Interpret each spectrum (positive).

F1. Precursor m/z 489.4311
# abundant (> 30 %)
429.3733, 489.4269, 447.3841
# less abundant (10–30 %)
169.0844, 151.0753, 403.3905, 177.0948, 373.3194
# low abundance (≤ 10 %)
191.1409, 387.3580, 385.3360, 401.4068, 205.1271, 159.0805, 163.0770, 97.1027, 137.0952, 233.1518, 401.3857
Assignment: Neutral losses: C3H6 to 447.3841. Formula candidates: C32H57O3+ (score 0.19, explains 38%). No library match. Elutes at 6.5 min.

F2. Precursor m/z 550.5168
# abundant (> 30 %)
532.5067 [C35H66NO2+ loss of H2O], 262.2528 [C18H32N+]
# less abundant (10–30 %)
250.2516
# low abundance (≤ 10 %)
514.4924, 532.5358, 264.2704, 502.4847
Assignment: Tentatively the lipid Cer 35:2;O2 (C35H67NO3, [M+H]+). (p = 0.61). Elutes at 6.7 min.

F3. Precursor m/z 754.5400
# abundant (> 30 %)
613.5179 [C40H69O4+], 754.5381 [precursor]
# less abundant (10–30 %)
327.2887 [C20H39O3+]
Assignment: Best ion formula, uncertain: C42H77NO8P+. Likely class: Glycerophospholipids. (p = 0.81). Elutes at 6.6 min.

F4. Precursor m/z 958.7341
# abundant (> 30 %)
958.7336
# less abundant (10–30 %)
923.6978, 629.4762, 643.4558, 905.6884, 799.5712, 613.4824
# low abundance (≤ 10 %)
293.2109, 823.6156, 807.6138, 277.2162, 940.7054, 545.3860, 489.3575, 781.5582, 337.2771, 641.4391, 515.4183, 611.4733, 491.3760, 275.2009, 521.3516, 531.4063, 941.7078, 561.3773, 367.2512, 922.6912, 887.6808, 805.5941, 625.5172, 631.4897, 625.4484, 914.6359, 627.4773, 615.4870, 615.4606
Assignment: Neutral losses: H2O + NH3 to 923.6978. Formula: undetermined. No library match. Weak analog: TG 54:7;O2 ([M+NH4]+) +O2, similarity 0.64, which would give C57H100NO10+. Elutes at 6.4 min.

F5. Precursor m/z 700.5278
# abundant (> 30 %)
700.5284 [precursor], 337.2741 [C21H37O3+]
# less abundant (10–30 %)
364.2610 [C18H39NO4P+], 559.5076 [C37H67O3+], 313.2736 [C19H37O3+]
# low abundance (≤ 10 %)
388.2603 [C20H39NO4P+], 460.2823 [C23H43NO6P+], 311.2591 [C19H35O3+], 266.2851 [C18H36N+], 682.5189, 279.2682
Assignment: Tentatively the lipid PE O-34:3 (C39H74NO7P, [M+H]+). (p = 0.57). Elutes at 6.7 min.

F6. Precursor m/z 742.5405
# abundant (> 30 %)
601.5193 [C39H69O4+], 742.5507
# less abundant (10–30 %)
184.0731 [C5H15NO4P+]
Assignment: Best ion formula, uncertain: C41H77NO8P+. Likely class: Glycerophospholipids. (p = 0.83). Elutes at 6.5 min.

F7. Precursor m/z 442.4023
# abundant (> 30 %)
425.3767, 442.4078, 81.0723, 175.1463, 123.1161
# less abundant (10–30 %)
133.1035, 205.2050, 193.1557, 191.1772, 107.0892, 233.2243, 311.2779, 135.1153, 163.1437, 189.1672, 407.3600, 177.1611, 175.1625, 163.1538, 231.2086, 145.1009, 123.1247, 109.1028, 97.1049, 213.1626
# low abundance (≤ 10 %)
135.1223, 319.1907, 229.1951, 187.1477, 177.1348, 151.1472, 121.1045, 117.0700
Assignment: Neutral losses: NH3 to 425.3767. Low-mass fragments fit 163.1437 C7H19N2O2+, 145.1009 C11H13+, 123.1161 C9H15+. Formula: undetermined. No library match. Elutes at 6.3 min.

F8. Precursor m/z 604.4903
# abundant (> 30 %)
337.2766, 257.2119 [C15H29O3+], 604.4955 [precursor], 569.4553 [C37H61O4+ loss of H2O + NH3], 587.4691 [C37H63O5+ loss of NH3], 569.4892, 313.2574, 387.2848
# less abundant (10–30 %)
283.2275 [C17H31O3+], 307.2347, 295.2418 [C22H31+], 145.1019 [C11H13+], 361.2701, 201.1889
# low abundance (≤ 10 %)
109.1037, 169.1000, 161.1341, 569.4802, 131.0833, 335.2618, 105.0684, 337.3072
Assignment: Best ion formula, uncertain: C37H66NO5+. A better scan would help confirm this. (p = 0.70). Elutes at 6.6 min.

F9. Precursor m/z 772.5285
# abundant (> 30 %)
772.5313 [precursor]
# less abundant (10–30 %)
385.2772 [C28H35N+•], 388.2631, 631.5085 [C43H67O3+]
# low abundance (≤ 10 %)
623.5010, 629.5452, 339.2896 [C21H39O3+], 754.5228, 361.2739 [C23H37O3+], 412.2558, 388.2867 [C24H38NO3+], 198.0889 [C6H17NO4P+], 336.2886 [C21H38NO2+], 508.2852 [C27H43NO6P+], 184.0736 [C5H15NO4P+], 313.2731 [C19H37O3+], 465.3751, 290.2848, 145.1016, 131.0879
Assignment: Tentatively the lipid PE O-40:9 (C45H74NO7P, [M+H]+). (p = 0.69). Elutes at 6.2 min.

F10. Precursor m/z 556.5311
# abundant (> 30 %)
556.5296 [precursor], 538.5179 [C34H68NO3+ loss of H2O]
# less abundant (10–30 %)
282.2790 [C18H36NO+], 520.5071 [C34H66NO2+ loss of 2 H2O], 300.2896 [C18H38NO2+]
# low abundance (≤ 10 %)
264.2647, 521.4465, 318.3018 [C18H40NO3+], 265.2715, 264.2800, 266.2758, 250.2543, 508.5002
Assignment: Likely the lipid Cer 34:0;O3 (C34H69NO4, [M+H]+). (p = 0.73). Elutes at 6.5 min.

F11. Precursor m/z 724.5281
# abundant (> 30 %)
361.2745 [C23H37O3+], 364.2619, 724.5283 [precursor], 583.5090 [C39H67O3+]
# low abundance (≤ 10 %)
484.2831 [C25H43NO6P+], 266.2845 [C18H36N+], 203.1793 [C15H23+], 706.5175 [C41H73NO6P+ loss of H2O], 279.2680 [C19H35O+], 269.2262 [C20H29+], 438.2982
Assignment: Tentatively the lipid PE O-36:5 (C41H74NO7P, [M+H]+). (p = 0.59). Elutes at 6.6 min.

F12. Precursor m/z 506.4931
# abundant (> 30 %)
506.4948 [precursor], 250.2532 [C17H32N+]
# less abundant (10–30 %)
264.2673
# low abundance (≤ 10 %)
268.2637 [C17H34NO+], 488.4838 [C33H62NO+ loss of H2O], 238.2558, 476.4799, 236.2397, 282.2766
Assignment: Ion C33H64NO2+, likely [M+H-H2O]+ of C33H65NO3; structure open. A better scan would help confirm this. (p = 0.92). Elutes at 6.5 min.

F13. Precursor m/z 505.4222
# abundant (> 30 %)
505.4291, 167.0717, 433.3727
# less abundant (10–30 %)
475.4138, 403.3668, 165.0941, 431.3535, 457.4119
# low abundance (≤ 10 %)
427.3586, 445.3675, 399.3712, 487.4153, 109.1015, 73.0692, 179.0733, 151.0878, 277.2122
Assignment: Neutral losses: CH2O to 475.4138. Low-mass fragments fit 109.1015 C8H13+. Formula: undetermined. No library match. Elutes at 6.4 min.

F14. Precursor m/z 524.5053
# abundant (> 30 %)
506.4938 [C33H64NO2+ loss of H2O], 250.2526 [C17H32N+]
# less abundant (10–30 %)
524.5032 [precursor], 264.2687 [C18H34N+], 268.2638 [C17H34NO+]
# low abundance (≤ 10 %)
238.2525 [C16H32N+], 488.4864, 282.2788, 236.2347
Assignment: Tentatively the lipid Cer 33:1;O2 (C33H65NO3, [M+H]+). (p = 0.52). Elutes at 6.5 min.

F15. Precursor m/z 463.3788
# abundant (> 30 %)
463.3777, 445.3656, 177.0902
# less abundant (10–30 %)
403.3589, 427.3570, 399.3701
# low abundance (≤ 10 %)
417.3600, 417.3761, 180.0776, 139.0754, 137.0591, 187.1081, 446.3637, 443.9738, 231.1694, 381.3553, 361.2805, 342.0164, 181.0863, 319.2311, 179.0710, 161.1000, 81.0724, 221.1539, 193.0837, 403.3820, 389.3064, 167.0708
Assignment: Best ion formula, uncertain: C29H51O4+. This ion alone may not settle the call. Elutes at 6.3 min.

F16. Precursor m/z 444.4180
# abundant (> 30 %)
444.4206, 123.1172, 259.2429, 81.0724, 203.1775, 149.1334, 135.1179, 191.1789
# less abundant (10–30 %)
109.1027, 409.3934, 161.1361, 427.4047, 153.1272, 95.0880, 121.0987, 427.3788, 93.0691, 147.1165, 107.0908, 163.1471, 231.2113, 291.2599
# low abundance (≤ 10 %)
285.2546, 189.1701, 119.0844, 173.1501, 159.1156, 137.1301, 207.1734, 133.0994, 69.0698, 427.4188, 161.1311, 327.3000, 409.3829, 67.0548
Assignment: The ion is C30H54NO+. A better scan would help confirm this. Elutes at 6.7 min.

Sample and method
Study organism: Homo sapiens/Rattus norvegicus
Method: QTOF positive mode
Dataset: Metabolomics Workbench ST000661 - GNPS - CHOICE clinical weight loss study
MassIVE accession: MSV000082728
